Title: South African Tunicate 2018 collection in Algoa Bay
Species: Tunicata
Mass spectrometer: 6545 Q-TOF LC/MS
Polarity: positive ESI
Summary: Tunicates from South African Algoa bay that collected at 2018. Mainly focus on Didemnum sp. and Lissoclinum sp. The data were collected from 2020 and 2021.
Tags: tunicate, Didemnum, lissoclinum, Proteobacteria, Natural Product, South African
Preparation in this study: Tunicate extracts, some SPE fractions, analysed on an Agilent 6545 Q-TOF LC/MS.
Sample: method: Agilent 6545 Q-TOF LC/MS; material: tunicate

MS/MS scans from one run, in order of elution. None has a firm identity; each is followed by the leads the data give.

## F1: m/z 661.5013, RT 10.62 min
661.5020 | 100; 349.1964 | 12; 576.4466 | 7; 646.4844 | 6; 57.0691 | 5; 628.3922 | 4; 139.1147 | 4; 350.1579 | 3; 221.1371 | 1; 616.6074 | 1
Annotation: Small ions: 57.0691 C4H9+. Ranked ion formulas (unconfirmed): C35H69N2O9+, score 0.12. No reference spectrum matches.

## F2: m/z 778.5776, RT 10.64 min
184.0729 | 100; 778.5787 | 32 precursor; 86.0956 | 28 C5H12N+; 135.1160 | 12 C10H15+; 124.9992 | 12 C2H6O4P+; 59.0487 | 12 C3H7O+; 57.0711 | 11; 185.0404 | 11; 203.0515 | 10; 348.2893 | 10 C22H38NO2+
Annotation: Tentative composition C45H81NO7P+. A better scan would help confirm this. Estimated probability 0.89.

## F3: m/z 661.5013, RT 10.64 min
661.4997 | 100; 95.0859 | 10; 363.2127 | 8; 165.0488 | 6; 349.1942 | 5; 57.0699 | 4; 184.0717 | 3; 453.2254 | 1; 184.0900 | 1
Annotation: Small ions: 95.0859 C7H11+, 57.0699 C4H9+. No formula scored well. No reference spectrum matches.
